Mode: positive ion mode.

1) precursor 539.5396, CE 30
61.0285 137 C2H5O2+
69.0699 275 C5H9+
71.0854 368 C5H11+
71.0900 103
83.0855 450 C6H11+
85.1012 310 C6H13+
88.1118 105
89.0597 107
97.1010 999 C7H13+
111.1165 555 C8H15+
125.1325 275 C9H17+
133.0858 197
327.2031 104
329.8179 97
414.9937 92
Ion C35H71O3+, likely [M+H]+ of C35H70O3; structure open. RT = 17.4 min.
Ranked candidates for C35H70O3 [M+H]+: 0.15 CC(=O)OCCCCCCCCCCCCCCCCCCCCCCCCCCCCCCCCCO (in silico); 0.85 something else

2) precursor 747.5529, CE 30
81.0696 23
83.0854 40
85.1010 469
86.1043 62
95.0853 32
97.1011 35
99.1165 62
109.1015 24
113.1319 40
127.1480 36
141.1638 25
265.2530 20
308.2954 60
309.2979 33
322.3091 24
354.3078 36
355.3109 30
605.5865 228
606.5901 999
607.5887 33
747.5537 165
Tentative composition C46H76NaO6+. This ion alone may not settle the call. Much of the strong signal is not assigned to this ion. The spectrum may be mixed. RT = 17.4 min

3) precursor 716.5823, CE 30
85.0645 519 C5H9O+
89.0596 899
113.0597 999 C6H9O2+
133.0862 615
159.1021 353 C8H15O3+
201.1647 371
313.2751 268 C22H35N+•
397.3318 859
Tentative composition C44H78NO6+. This scan alone may not settle the call. RT = 17.4 min

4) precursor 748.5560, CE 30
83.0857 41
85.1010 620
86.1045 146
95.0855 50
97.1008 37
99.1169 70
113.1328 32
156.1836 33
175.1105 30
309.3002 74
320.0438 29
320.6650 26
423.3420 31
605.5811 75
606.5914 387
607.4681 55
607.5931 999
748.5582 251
Fragments with one fitting formula: 99.1169 C7H15+, 85.1010 C6H13+. No confident formula. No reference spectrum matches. The spectrum may be mixed. RT = 17.4 min

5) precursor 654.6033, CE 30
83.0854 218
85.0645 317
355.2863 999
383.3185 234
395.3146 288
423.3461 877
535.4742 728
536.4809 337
Fragments with one fitting formula: 85.0645 C5H9O+, 83.0854 C6H11+. No confident formula. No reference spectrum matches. The spectrum may be mixed. RT = 17.4 min

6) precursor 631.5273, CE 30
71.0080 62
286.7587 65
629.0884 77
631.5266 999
Composition C38H72NaO5+; not identified further. This ion alone may not settle the call. RT = 17.4 min

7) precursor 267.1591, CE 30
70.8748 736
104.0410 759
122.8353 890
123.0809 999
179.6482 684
Tentative composition C15H23O4+. Much of the strong signal is not assigned to this ion. The spectrum may be mixed. RT = 17.4 min

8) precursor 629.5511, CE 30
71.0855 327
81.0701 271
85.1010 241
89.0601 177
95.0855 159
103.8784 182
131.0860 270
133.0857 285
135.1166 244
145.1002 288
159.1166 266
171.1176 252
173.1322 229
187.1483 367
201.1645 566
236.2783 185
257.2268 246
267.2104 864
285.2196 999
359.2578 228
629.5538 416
Fragments with one fitting formula: 173.1322 C13H17+, 159.1166 C12H15+, 135.1166 C10H15+, 133.0857 C6H13O3+, 95.0855 C7H11+, 85.1010 C6H13+, 81.0701 C6H9+, 71.0855 C5H11+. No confident formula. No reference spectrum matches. RT = 17.4 min

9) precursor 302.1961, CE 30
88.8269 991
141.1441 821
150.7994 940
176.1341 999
Tentative composition C15H28NO5+. This scan alone may not settle the call. Much of the strong signal is not assigned to this ion. RT = 17.4 min

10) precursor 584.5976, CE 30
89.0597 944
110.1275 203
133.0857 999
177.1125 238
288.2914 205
Tentative composition C37H78NO3+. This scan alone may not settle the call. RT = 17.5 min

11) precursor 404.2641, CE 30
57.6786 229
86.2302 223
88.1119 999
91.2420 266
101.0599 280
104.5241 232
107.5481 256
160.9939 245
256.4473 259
Tentative composition C20H38NO7+. This ion alone may not settle the call. RT = 17.5 min

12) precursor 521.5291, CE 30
59.0603 839
83.0849 782 C6H11+
88.1119 870
97.1015 999 C7H13+
111.1171 774 C8H15+
165.9057 611
Tentative composition C35H69O2+. This ion alone may not settle the call. RT = 17.5 min

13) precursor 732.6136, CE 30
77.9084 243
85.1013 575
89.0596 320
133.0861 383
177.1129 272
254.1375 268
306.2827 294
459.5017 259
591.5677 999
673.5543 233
Fragments with one fitting formula: 89.0596 C4H9O2+, 85.1013 C6H13+. No confident formula. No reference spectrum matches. RT = 17.5 min

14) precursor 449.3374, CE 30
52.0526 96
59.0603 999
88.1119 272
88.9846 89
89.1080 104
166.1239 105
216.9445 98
Fragments with one fitting formula: 88.1119 C5H14N+, 59.0603 C2H7N2+. Tentative formulas, best first: C26H45N2O4+ (score 0.26, explains 49%). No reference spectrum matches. RT = 17.5 min

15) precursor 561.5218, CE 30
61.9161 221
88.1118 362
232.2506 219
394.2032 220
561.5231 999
Tentative composition C35H70NaO3+. This ion alone may not settle the call. RT = 17.5 min

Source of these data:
Species: Caenorhabditis elegans
Instrument: Thermo Orbitrap ID-X Tribrid
Study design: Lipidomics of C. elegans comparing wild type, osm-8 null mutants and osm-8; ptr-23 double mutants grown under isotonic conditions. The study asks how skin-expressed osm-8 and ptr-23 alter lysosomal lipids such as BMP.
Time: day 1 adult
Method: positive mode lipidomics, C18
Material: whole worms (day 1 adults)
Medium: NGM plates with OP50, 51 mM NaCl
Genotype: wild type
Title: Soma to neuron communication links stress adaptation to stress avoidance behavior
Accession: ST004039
